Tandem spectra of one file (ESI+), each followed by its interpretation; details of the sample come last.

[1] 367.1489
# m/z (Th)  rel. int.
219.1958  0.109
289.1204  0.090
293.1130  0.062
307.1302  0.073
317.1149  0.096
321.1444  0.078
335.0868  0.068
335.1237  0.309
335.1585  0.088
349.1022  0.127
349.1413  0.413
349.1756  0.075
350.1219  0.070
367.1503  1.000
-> Ion formula probably C17H23N2O7+. A better scan would help confirm this. tR 3.2 min.

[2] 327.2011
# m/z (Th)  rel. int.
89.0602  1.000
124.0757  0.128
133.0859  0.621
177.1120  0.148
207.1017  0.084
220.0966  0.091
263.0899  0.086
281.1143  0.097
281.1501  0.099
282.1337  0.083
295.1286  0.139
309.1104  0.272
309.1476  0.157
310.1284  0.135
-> Tentative formulas, best first: C14H31O8+ (score 0.16, explains 29%). Fragments with one fitting formula: 133.0859 C6H13O3+, 124.0757 C7H10NO+, 89.0602 C4H9O2+. Commonly read as 133.0859 (polyethylene glycol unit), 89.0602 (polyethylene glycol unit), though other structures fit. tR 3.0 min.

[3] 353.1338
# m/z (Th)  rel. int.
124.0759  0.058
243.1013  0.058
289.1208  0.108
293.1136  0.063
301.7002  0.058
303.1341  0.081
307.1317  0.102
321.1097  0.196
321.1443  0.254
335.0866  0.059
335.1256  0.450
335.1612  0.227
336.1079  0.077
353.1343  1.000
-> Ion formula probably C16H21N2O7+. tR 3.0 min.

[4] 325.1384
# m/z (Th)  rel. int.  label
86.0969  0.145  C5H12N+
129.1022  0.061  C6H13N2O+
220.9263  0.082
247.1079  0.049  C13H15N2O3+
262.1077  0.050  C14H16NO4+
265.1185  0.105  C13H17N2O4+
275.1021  0.083
279.1347  0.094  C14H19N2O4+
280.1176  0.079  C14H18NO5+
293.1129  0.231  C14H17N2O5+
307.0926  0.063
307.1298  0.328  C15H19N2O5+
308.1120  0.155
325.1400  1.000  C15H21N2O6+ precursor
-> Ion formula C15H21N2O6+; adduct and structure open. A better scan would help confirm this. Confidence 0.95. tR 3.0 min.

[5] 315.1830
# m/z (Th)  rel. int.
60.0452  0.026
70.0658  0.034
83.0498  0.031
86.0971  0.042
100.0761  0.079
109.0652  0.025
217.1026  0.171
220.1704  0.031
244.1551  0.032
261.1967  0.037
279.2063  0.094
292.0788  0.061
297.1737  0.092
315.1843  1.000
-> Losses from the precursor: H2O to 297.1737, HCl to 279.2063. Fragments with one fitting formula: 109.0652 C7H9O+, 100.0761 C5H10NO+, 83.0498 C5H7O+. tR 2.9 min.

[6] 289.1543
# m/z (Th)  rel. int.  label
84.0449  0.032  C4H6NO+
86.0969  0.122  C5H12N+
98.0603  0.016  C5H8NO+
116.0707  0.018  C5H10NO2+
144.0654  0.021  C6H10NO3+
146.1174  0.117  C7H16NO2+
219.0424  0.017
219.0559  0.023
228.1595  0.021
229.0972  0.017  C13H13N2O2+
257.1282  0.306  C15H17N2O2+
271.1075  0.152
271.1645  0.037
289.1543  1.000  C16H21N2O3+ precursor
-> C16H21N2O3+; most likely C16H20N2O3 as [M+H]+. No structure assigned. A better scan would help confirm this. Confidence 0.73. tR 3.0 min.

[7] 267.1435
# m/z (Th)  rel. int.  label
59.0499  0.210  C3H7O+
89.0602  0.203  C4H9O2+
117.0548  1.000  C5H9O3+
124.0752  0.065
133.0859  0.154  C6H13O3+
207.0753  0.049
207.1005  0.057
207.1119  0.101
221.1275  0.048
222.1123  0.094
235.1059  0.100
249.1106  0.053
249.1230  0.143
250.1071  0.146
-> Ion formula probably C11H23O7+. This ion alone may not settle the call. Confidence 0.53. tR 3.1 min.

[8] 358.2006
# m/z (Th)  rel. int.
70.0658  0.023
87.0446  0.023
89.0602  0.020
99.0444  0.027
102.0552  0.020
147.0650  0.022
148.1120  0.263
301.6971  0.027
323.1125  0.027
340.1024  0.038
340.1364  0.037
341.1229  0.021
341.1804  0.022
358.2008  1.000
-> Tentative formulas, best first: C21H28NO4+ (score 0.91, explains 53%). The first would be C21H27NO4 as [M+H]+. Assuming C21H28NO4+: fragment formulas: 148.1120 C10H14N+, 147.0650 C6H11O4+, 102.0552 C4H8NO2+, 99.0444 C5H7O2+, 87.0446 C4H7O2+, 70.0658 C4H8N+. tR 3.1 min.

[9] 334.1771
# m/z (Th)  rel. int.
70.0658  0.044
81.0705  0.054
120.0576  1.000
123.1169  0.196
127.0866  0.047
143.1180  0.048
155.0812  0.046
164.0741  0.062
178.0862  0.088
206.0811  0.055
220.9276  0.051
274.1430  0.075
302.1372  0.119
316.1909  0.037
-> Tentative formulas, best first: C15H29NO5P+ (score 0.61, explains 43%). Assuming C15H29NO5P+: peaks explained: 178.0862 C10H12NO2+, 123.1169 C9H15+, 81.0705 C6H9+, 70.0658 C4H8N+. tR 3.0 min.

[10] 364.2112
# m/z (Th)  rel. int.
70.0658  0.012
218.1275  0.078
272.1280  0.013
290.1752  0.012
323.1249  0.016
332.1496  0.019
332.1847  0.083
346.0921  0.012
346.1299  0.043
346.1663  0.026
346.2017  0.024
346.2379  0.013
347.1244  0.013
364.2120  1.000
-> Ion formula probably C20H30NO5+. A better scan would help confirm this. tR 3.0 min.

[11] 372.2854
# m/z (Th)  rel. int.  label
89.0602  0.594
114.0916  0.173  C6H12NO+
133.0860  0.592
146.1175  0.079  C7H16NO2+
177.1121  0.189
221.1379  0.042
227.1754  0.053  C12H23N2O2+
242.1750  0.275  C13H24NO3+
259.2017  0.204  C13H27N2O3+
283.1749  0.054
327.2012  0.796
354.1904  0.067
355.2594  0.124  C19H35N2O4+
372.2849  1.000  C19H38N3O4+ precursor
-> Ion formula probably C19H38N3O4+. Confidence 0.59. tR 2.9 min.

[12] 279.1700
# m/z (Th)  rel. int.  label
55.0550  0.047  C4H7+
72.0814  0.791  C4H10N+
120.0809  0.662  C8H10N+
121.0649  0.013
132.1019  0.085  C6H14NO2+
163.0753  0.025
180.1018  1.000  C10H14NO2+
219.1490  0.039
230.0810  0.028
247.1064  0.013
247.1443  0.011
248.0916  0.058
261.1235  0.022
279.1696  0.182  C15H23N2O3+ precursor
-> [M+H]+ of C15H22N2O3; a weak lead is COC(=O)C(Cc1ccccc1)NC(=O)C(N)C(C)C or something close to it. Confidence 0.59. tR 3.2 min.
Ranked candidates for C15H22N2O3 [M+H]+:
- COC(=O)C(Cc1ccccc1)NC(=O)C(N)C(C)C, p=0.59
- methyl 2-(2-aminopentanoylamino)-3-phenylpropanoate, CCCC(N)C(=O)NC(Cc1ccccc1)C(=O)OC, p=0.08
- not listed, p=0.33

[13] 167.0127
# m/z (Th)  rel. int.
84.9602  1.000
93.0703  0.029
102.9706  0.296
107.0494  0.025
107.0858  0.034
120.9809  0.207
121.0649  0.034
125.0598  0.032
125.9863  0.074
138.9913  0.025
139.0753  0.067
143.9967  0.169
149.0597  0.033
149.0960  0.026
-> Likely inorganic or metal-containing ion. Confidence 0.80. tR 3.1 min.

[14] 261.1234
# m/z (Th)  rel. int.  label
130.0650  0.051  C9H8N+
190.0864  0.072  C11H12NO2+
201.0912  0.037  C13H13O2+
201.1015  0.031
205.0860  0.035  C12H13O3+
215.1068  0.064
216.1015  0.031  C13H14NO2+
217.1333  0.032  C13H17N2O+
220.9257  0.089
233.1282  0.040  C13H17N2O2+
243.1009  0.042
243.1128  0.041  C14H15N2O2+
252.1956  0.053
261.1233  1.000  C14H17N2O3+ precursor
-> Ion formula probably C14H17N2O3+. Confidence 0.65. tR 3.2 min.

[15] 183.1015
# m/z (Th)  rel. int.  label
93.0703  0.286  C7H9+
95.0859  0.283  C7H11+
97.0652  0.212  C6H9O+
99.0444  0.580  C5H7O2+
113.9639  0.884
123.0805  0.555  C8H11O+
125.0598  0.723  C7H9O2+
131.9742  0.542
137.0960  0.495  C9H13O+
141.9585  0.262
155.1065  0.284  C9H15O2+
159.9690  0.394
165.0909  1.000  C10H13O2+
183.1014  0.972  C10H15O3+ precursor
-> C10H15O3+; most likely C10H14O3 as [M+H]+. No structure assigned. Confidence 0.84. tR 3.1 min.

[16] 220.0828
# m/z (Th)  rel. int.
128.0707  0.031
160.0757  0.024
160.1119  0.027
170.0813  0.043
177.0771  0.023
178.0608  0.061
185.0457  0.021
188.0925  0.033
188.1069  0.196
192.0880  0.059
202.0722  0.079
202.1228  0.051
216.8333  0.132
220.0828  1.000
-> Ion formula probably C9H10N5O2+. The call may need more than this one scan. tR 3.1 min.

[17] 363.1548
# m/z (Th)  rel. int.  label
141.0543  0.029
213.1019  0.067  C13H13N2O+
214.1097  0.028
217.0487  0.141
287.1388  0.784  C16H19N2O3+
303.1336  0.029
317.1134  0.026
319.1649  0.036  C17H23N2O4+
331.1287  0.369  C17H19N2O5+
331.1653  0.025
345.1099  0.074
345.1456  0.106  C18H21N2O5+
345.1828  0.025
363.1550  1.000  C18H23N2O6+ precursor
-> C18H23N2O6+; most likely C18H22N2O6 as [M+H]+. No structure assigned. Confidence 0.86. tR 2.9 min.

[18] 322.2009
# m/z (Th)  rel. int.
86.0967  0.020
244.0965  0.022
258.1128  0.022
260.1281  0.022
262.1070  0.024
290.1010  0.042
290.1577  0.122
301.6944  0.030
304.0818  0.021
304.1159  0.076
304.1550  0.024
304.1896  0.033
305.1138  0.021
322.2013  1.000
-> Ion formula probably C18H28NO4+. tR 3.1 min.

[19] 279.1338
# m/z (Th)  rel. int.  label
72.0814  0.044  C4H10N+
86.0971  0.061  C5H12N+
124.0756  0.036  C7H10NO+
173.0959  0.030  C12H13O+
219.1126  0.037  C12H15N2O2+
219.1488  0.039
220.9255  0.056
233.1281  0.038  C13H17N2O2+
234.1123  0.037  C13H16NO3+
247.1067  0.084
261.0869  0.031
261.1235  0.142  C14H17N2O3+
262.1070  0.053  C14H16NO4+
279.1335  1.000  C14H19N2O4+ precursor
-> Ion formula probably C14H19N2O4+. Confidence 0.70. tR 2.9 min.

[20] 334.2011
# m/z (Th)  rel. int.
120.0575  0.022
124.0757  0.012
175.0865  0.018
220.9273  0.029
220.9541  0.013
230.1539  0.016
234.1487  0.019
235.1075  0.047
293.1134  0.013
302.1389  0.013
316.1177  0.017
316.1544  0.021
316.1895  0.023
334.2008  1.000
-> Fragments with one fitting formula: 124.0757 C7H10NO+. tR 3.1 min.

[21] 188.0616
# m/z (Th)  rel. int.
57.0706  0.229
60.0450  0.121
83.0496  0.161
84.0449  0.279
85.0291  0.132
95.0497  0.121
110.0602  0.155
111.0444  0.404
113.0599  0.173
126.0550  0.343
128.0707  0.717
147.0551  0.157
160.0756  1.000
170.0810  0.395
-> Fragments with one fitting formula: 128.0707 C6H10NO2+, 126.0550 C6H8NO2+, 113.0599 C6H9O2+, 111.0444 C6H7O2+, 110.0602 C6H8NO+. tR 3.1 min.

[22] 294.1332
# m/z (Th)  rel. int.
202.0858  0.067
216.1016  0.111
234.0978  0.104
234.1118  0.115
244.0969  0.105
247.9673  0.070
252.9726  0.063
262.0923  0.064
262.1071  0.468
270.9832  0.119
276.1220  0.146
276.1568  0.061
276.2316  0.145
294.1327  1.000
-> Ion formula C15H20NO5+; adduct and structure open. tR 3.1 min.

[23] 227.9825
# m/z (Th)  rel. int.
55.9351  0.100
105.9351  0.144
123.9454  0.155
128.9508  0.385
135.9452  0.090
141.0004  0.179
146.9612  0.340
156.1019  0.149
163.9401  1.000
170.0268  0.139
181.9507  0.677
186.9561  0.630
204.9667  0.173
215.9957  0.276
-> Likely inorganic or metal-containing ion. Confidence 0.80. tR 3.1 min.

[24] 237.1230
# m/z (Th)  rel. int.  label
87.0446  0.287  C4H7O2+
117.0547  0.093  C5H9O3+
120.0807  0.086  C8H10N+
149.0958  0.053  C10H13O+
177.0912  0.064  C11H13O2+
192.1014  0.042  C11H14NO2+
205.1060  0.058
213.9224  0.041
219.0758  0.166
219.1010  0.051
219.1124  0.064  C12H15N2O2+
220.0964  0.051  C12H14NO3+
220.1689  0.051
237.1230  1.000  C12H17N2O3+ precursor
-> C12H17N2O3+; most likely C12H16N2O3 as [M+H]+. No structure assigned. Confidence 0.84. tR 3.1 min.

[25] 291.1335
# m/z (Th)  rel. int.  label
187.0866  0.092  C11H11N2O+
229.0978  0.024  C13H13N2O2+
231.1127  0.036  C13H15N2O2+
245.1292  0.061  C14H17N2O2+
246.1123  0.045  C14H16NO3+
247.1075  0.071  C13H15N2O3+
255.0762  0.050
258.0632  0.024
259.1077  0.048  C14H15N2O3+
263.1390  0.029  C14H19N2O3+
273.0867  0.167
273.1237  0.074  C15H17N2O3+
274.1071  0.070  C15H16NO4+
291.1333  1.000  C15H19N2O4+ precursor
-> Ion formula C15H19N2O4+; adduct and structure open. May be an in-source fragment. Confidence 0.99. tR 3.1 min.

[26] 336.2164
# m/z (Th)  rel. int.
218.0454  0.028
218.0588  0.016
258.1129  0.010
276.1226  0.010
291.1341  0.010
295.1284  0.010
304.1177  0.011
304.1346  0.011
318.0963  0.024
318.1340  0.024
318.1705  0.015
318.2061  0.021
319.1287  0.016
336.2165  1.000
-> Ion formula probably C19H30NO4+. tR 3.1 min.

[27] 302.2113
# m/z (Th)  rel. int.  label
72.0814  0.187  C4H10N+
86.0970  0.101  C5H12N+
129.1022  0.019
143.1179  0.084
146.1175  0.146  C7H16NO2+
154.0862  0.010  C8H12NO2+
157.0970  0.026
171.1126  0.028
203.1390  0.160
220.9270  0.028
228.1228  0.067
257.1858  0.012
284.1848  0.010
302.2111  1.000  C19H28NO2+ precursor
-> Ion formula probably C19H28NO2+. A better scan would help confirm this. Confidence 0.77. tR 3.0 min.

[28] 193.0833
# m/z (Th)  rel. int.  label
57.0342  0.054  C3H5O+
59.0499  1.000  C3H7O+
107.9602  0.091
117.0912  0.102  C6H13O2+
133.0284  0.014
133.0647  0.018
133.1013  0.019
147.0806  0.022
151.9496  0.027
165.0545  0.013
169.9602  0.025
175.0758  0.017
175.0866  0.023
193.0837  0.303  C9H14NaO3+ precursor
-> Ion formula probably C9H14NaO3+. The call may need more than this one scan. Confidence 0.63. tR 3.2 min.

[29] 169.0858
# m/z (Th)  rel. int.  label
81.0704  0.138  C6H9+
85.0653  0.048  C5H9O+
95.0496  0.046  C6H7O+
95.0860  0.057  C7H11+
99.0444  0.074  C5H7O2+
109.0651  0.367  C7H9O+
111.0443  0.048  C6H7O2+
123.0806  0.242  C8H11O+
127.0754  0.771  C7H11O2+
137.0233  0.090
141.0545  0.039  C7H9O3+
141.0909  0.207  C8H13O2+
151.0753  0.349  C9H11O2+
169.0858  1.000  C9H13O3+ precursor
-> C9H13O3+; most likely C9H12O3 as [M+H]+. No structure assigned. A better scan would help confirm this. Confidence 0.86. tR 3.2 min.
Ranked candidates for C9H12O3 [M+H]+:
- 3-methyl-4,7-dioxooct-2-enal, CC(=O)CCC(=O)C(C)=CC=O, p=0.06
- 3-acetyl-4-methylhex-3-ene-2,5-dione, CC(=O)C(C)=C(C(C)=O)C(C)=O, p=0.04
- 4-acetylhept-3-ene-2,6-dione, CC(=O)C=C(CC(C)=O)C(C)=O, p=0.04
- CC(=O)C1=C(C)OC2OCCC12, p=0.04
- not listed, p=0.82

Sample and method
Source given for the study: Synechococcus and Environmental
Instrument: Q-Exactive HF
Preparation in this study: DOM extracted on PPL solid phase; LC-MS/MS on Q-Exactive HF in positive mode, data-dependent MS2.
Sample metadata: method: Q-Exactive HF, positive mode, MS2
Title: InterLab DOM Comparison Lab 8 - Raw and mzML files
